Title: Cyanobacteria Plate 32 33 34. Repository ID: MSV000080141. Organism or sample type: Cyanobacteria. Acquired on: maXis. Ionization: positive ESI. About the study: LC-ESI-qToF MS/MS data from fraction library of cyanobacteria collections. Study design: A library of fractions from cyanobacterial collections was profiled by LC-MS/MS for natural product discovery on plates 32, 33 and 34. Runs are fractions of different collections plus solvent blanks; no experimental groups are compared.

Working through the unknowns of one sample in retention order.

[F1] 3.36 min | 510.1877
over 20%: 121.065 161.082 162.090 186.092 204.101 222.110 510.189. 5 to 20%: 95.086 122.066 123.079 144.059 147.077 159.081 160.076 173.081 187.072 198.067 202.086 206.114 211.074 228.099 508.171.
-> Low-mass fragments fit 95.086 C7H11+. No formula scored well. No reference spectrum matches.

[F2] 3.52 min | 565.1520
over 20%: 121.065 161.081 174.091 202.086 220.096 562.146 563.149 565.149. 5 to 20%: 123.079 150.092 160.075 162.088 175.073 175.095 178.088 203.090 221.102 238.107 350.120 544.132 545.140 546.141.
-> Low-mass fragments fit 150.092 C9H12NO+. No formula scored well. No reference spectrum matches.

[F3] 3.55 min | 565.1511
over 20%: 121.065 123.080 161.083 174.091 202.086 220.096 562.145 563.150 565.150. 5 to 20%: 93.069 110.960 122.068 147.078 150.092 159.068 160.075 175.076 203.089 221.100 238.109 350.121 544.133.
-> Low-mass fragments fit 150.092 C9H12NO+, 93.069 C7H9+. No formula scored well. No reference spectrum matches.

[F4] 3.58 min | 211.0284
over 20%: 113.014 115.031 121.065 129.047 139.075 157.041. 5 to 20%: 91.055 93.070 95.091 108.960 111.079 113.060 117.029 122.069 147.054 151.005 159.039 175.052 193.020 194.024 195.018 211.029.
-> Ion C8H13Cl2O2+, likely [M+H]+ of C8H12Cl2O2; structure open. (p = 0.77).
Peaks: 211.029 precursor | 175.052 C8H12ClO2+ loss of HCl | 157.041 C8H10ClO+ loss of H3ClO | 129.047 C7H10Cl+ loss of CH3ClO2 | 115.031 C6H8Cl+ loss of C2H5ClO2 | 113.060 C6H9O2+ loss of C2H4Cl2 | 113.014 C6H6Cl+ loss of C2H7ClO2 | 108.960 C3H3Cl2+ loss of C5H10O2 | 93.070 C7H9+ loss of CH4Cl2O2

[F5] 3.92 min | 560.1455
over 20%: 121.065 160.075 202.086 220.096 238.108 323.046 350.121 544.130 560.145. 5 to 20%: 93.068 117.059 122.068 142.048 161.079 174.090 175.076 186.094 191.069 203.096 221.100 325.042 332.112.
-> Formula candidates: C23H25F3N3O10+ 0.18. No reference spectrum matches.

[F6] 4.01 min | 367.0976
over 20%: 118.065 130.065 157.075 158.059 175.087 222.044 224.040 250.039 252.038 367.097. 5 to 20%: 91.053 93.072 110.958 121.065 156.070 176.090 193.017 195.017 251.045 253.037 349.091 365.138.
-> Low-mass fragments fit 130.065 C9H8N+, 118.065 C8H8N+. No formula scored well. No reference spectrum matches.

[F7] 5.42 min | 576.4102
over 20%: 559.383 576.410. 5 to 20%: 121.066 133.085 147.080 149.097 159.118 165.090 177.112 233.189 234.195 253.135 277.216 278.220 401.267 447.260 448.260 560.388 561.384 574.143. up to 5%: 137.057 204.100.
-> [M+NH4]+ of C30H54O9, probably Anapoe-X-114, CC(C)(C)CC(C)(C)c1ccc(OCCOCCOCCOCCOCCOCCOCCOCCO)cc1. Class: Benzene and substituted derivatives. (p = 0.73).
Peaks: 576.410 precursor | 559.383 C30H55O9+ loss of NH3 | 447.260 C22H39O9+ (*c1ccc(OCCOCCOCCOCCOCCOCCOCCOCCO)cc1) | 277.216 C18H29O2+ (*CCOCCOc1ccc(C(C)(C)CC(C)(C)C)cc1) | 233.189 C16H25O+ (*CCOc1ccc(C(C)(C)CC(C)(C)C)cc1) | 177.112 C8H17O4+ (*CCOCCOCCOCCO) | 165.090 C10H13O2+ | 147.080 C10H11O+ | 133.085 C6H13O3+ (*CCOCCOCCO)
Structure candidates for C30H54O9 [M+NH4]+, most likely first: 73% Anapoe-X-114, CC(C)(C)CC(C)(C)c1ccc(OCCOCCOCCOCCOCCOCCOCCOCCO)cc1 | 4% CCCCCCCCc1ccc(OCCOCCOCCOCCOCCOCCOCCOCCO)cc1 | 23% something else

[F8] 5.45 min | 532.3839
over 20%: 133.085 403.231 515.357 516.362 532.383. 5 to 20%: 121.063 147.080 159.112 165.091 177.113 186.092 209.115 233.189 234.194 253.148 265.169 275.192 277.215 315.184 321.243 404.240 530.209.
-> [M+NH4]+ of C28H50O8, probably CC(C)(C)CC(C)(C)c1ccc(OCCOCCOCCOCCOCCOCCOCCO)cc1. (p = 0.74).
Peaks: 532.383 precursor | 515.357 C28H51O8+ loss of NH3 | 403.231 C20H35O8+ (*c1ccc(OCCOCCOCCOCCOCCOCCOCCO)cc1) | 277.215 C18H29O2+ (*CCOCCOc1ccc(C(C)(C)CC(C)(C)C)cc1) | 233.189 C16H25O+ (*CCOc1ccc(C(C)(C)CC(C)(C)C)cc1) | 186.092 C12H12NO+ | 165.091 C10H13O2+ | 147.080 C10H11O+
Structure candidates for C28H50O8 [M+NH4]+, most likely first: 74% CC(C)(C)CC(C)(C)c1ccc(OCCOCCOCCOCCOCCOCCOCCO)cc1 | 4% CCCCCC(C)(C)c1ccc(OCCOCCOCCOCCOCCOCCOCCO)cc1 | 22% something else

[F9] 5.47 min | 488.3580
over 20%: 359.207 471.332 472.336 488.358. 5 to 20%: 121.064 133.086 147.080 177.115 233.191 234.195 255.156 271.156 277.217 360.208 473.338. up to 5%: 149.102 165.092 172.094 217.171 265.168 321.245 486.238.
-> [M+NH4]+ of C26H46O7, probably CC(C)(C)CC(C)(C)c1ccc(OCCOCCOCCOCCOCCOCCO)cc1. (p = 0.75).
Peaks: 488.358 precursor | 471.332 C26H47O7+ loss of NH3 | 359.207 C18H31O7+ (*c1ccc(OCCOCCOCCOCCOCCOCCO)cc1) | 233.191 C16H25O+ (*CCOc1ccc(C(C)(C)CC(C)(C)C)cc1) | 147.080 C10H11O+ | 121.064 C8H9O+
Structure candidates for C26H46O7 [M+NH4]+, most likely first: 75% CC(C)(C)CC(C)(C)c1ccc(OCCOCCOCCOCCOCCOCCO)cc1 | 25% something else

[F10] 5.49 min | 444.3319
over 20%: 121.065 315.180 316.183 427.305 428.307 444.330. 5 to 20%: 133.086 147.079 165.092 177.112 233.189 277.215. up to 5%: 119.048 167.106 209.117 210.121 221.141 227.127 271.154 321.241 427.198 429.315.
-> [M+NH4]+ of C24H42O6, probably CC(C)(C)CC(C)(C)c1ccc(OCCOCCOCCOCCOCCO)cc1. (p = 0.75).
Peaks: 444.330 precursor | 427.305 C24H43O6+ loss of NH3 | 315.180 C16H27O6+ (*c1ccc(OCCOCCOCCOCCOCCO)cc1) | 233.189 C16H25O+ (*CCOc1ccc(C(C)(C)CC(C)(C)C)cc1) | 165.092 C10H13O2+ | 147.079 C10H11O+ | 121.065 C8H9O+
Structure candidates for C24H42O6 [M+NH4]+, most likely first: 75% CC(C)(C)CC(C)(C)c1ccc(OCCOCCOCCOCCOCCO)cc1 | 5% CCCCCC(C)(C)c1ccc(OCCOCCOCCOCCOCCO)cc1 | 20% something else

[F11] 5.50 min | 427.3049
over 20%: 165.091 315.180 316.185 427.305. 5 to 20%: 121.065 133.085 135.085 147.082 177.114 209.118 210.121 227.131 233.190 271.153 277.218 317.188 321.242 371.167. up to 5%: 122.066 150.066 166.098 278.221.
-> [M+H]+ of C24H42O6, probably CC(C)(C)CC(C)(C)c1ccc(OCCOCCOCCOCCOCCO)cc1. Class: Benzene and substituted derivatives. (p = 0.72).
Peaks: 427.305 precursor | 321.242 C20H33O3+ (*CCOCCOCCOc1ccc(C(C)(C)CC(C)(C)C)cc1) | 315.180 C16H27O6+ (*c1ccc(OCCOCCOCCOCCOCCO)cc1) | 271.153 C14H23O5+ loss of C10H20O | 233.190 C16H25O+ (*CCOc1ccc(C(C)(C)CC(C)(C)C)cc1) | 209.118 C12H17O3+ | 165.091 C10H13O2+ | 121.065 C8H9O+
Structure candidates for C24H42O6 [M+H]+, most likely first: 72% CC(C)(C)CC(C)(C)c1ccc(OCCOCCOCCOCCOCCO)cc1 | 28% something else

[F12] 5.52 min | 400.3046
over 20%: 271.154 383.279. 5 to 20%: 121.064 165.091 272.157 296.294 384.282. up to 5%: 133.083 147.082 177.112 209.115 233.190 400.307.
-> Tentatively Triton X-45(n=4), CC(C)(C)CC(C)(C)c1ccc(OCCOCCOCCOCCO)cc1 (C22H38O5, [M+NH4]+). Class: Benzene and substituted derivatives. (p = 0.68).
Peaks: 400.307 precursor | 383.279 C22H39O5+ loss of NH3 | 296.294 C19H38NO+ loss of C3H4O4 | 271.154 C14H23O5+ loss of C8H19N | 165.091 C10H13O2+ | 121.064 C8H9O+
Structure candidates for C22H38O5 [M+NH4]+, most likely first: 68% Triton X-45(n=4), CC(C)(C)CC(C)(C)c1ccc(OCCOCCOCCOCCO)cc1 | 3% CCCCCC(C)(C)c1ccc(OCCOCCOCCOCCO)cc1 | 29% something else

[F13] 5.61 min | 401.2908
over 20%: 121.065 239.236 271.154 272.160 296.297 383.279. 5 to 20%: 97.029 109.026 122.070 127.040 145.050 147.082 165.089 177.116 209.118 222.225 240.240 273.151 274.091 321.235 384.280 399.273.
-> Tentative composition C22H41O6+. (p = 0.58).
Peaks: 383.279 C22H39O5+ loss of H2O | 271.154 C14H23O5+ loss of C8H18O | 239.236 C16H31O+ loss of C6H10O5 | 209.118 C12H17O3+ loss of C10H24O3 | 145.050 C6H9O4+ | 127.040 C6H7O3+ | 121.065 C8H9O+ | 97.029 C5H5O2+

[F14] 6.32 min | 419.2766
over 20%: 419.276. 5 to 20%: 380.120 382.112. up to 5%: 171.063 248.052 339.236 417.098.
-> Tentative composition C23H40NaO5+. A better scan would help confirm this.

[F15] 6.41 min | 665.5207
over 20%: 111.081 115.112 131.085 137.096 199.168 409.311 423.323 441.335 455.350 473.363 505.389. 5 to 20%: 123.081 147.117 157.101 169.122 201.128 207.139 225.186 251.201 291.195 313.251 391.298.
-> Low-mass fragments fit 157.101 C12H13+, 147.117 C11H15+, 131.085 C10H11+, 123.081 C8H11O+, 111.081 C7H11O+. No formula scored well. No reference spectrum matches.

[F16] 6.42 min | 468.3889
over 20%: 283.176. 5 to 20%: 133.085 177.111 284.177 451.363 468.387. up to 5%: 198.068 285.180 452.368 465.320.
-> Ion C24H54NO7+, likely [M+NH4]+ of C24H50O7; structure open. A better scan would help confirm this. (p = 0.91).
Peaks: 468.387 precursor | 451.363 C24H51O7+ loss of NH3 | 283.176 C12H27O7+ loss of C12H27N
Structure candidates for C24H50O7 [M+NH4]+, most likely first: 41% Hexaethylene glycol monododecyl ether, CCCCCCCCCCCCOCCOCCOCCOCCOCCOCCO | 4% CCCCCCCCCCC(C)OCCOCCOCCOCCOCCOCCO (in silico) | 3% CCCCCCCC(CCCC)OCCOCCOCCOCCOCCOCCO | 52% something else

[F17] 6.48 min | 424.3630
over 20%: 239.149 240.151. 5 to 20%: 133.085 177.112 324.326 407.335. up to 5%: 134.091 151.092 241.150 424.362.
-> [M+NH4]+ of C22H46O6; probably Laureth-5, CCCCCCCCCCCCOCCOCCOCCOCCOCCO or a near isomer. (p = 0.75).
Peaks: 424.362 precursor | 407.335 C22H47O6+ loss of NH3 | 324.326 C21H42NO+ loss of CH8O5 | 239.149 C10H23O6+ loss of C12H27N
Structure candidates for C22H46O6 [M+NH4]+, most likely first: 42% Laureth-5, CCCCCCCCCCCCOCCOCCOCCOCCOCCO | 19% CCCCCCCCCCC(C)OCCOCCOCCOCCOCCO | 39% something else

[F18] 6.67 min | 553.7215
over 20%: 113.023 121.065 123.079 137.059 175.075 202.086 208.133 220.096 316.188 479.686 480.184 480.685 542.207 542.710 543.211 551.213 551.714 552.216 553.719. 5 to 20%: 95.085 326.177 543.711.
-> Low-mass fragments fit 121.065 C8H9O+, 113.023 C5H5O3+. No formula scored well. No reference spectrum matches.

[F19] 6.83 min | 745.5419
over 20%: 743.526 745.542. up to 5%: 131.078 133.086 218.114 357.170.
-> Formula candidates: C48H73O6+ 0.17. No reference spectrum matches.

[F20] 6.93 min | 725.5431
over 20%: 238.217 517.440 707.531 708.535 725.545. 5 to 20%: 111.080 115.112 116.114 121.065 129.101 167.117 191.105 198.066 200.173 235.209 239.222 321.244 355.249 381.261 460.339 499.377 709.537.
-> Neutral losses: H2O to 707.531. Low-mass fragments fit 121.065 C8H9O+. No formula scored well. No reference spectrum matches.

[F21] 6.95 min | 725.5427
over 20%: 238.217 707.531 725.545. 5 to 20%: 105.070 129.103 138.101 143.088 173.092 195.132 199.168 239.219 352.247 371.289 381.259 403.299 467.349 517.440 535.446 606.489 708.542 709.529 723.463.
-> Neutral losses: H2O to 707.531. Low-mass fragments fit 129.103 C6H13N2O+, 105.070 C8H9+. No formula scored well. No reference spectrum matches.

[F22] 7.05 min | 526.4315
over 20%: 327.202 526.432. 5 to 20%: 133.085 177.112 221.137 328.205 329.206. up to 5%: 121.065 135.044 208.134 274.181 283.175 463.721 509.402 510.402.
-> Ion C27H60NO8+, likely [M+NH4]+ of C27H56O8; structure open. (p = 0.76).
Peaks: 526.432 precursor | 509.402 C27H57O8+ loss of NH3 | 327.202 C14H31O8+ loss of C13H29N | 121.065 C8H9O+
Structure candidates for C27H56O8 [M+NH4]+, most likely first: 7% CCCCCCCCCCCC(C)OCCOCCOCCOCCOCCOCCOCCO (in silico) | 3% CCCCC(CCCC)(CCCC)OCCOCCOCCOCCOCCOCCOCCO | 3% CCCCCCC(CCCCCC)OCCOCCOCCOCCOCCOCCOCCO (in silico) | 3% CCCCCCCCCCC(CC)OCCOCCOCCOCCOCCOCCOCCO (in silico) | 84% something else
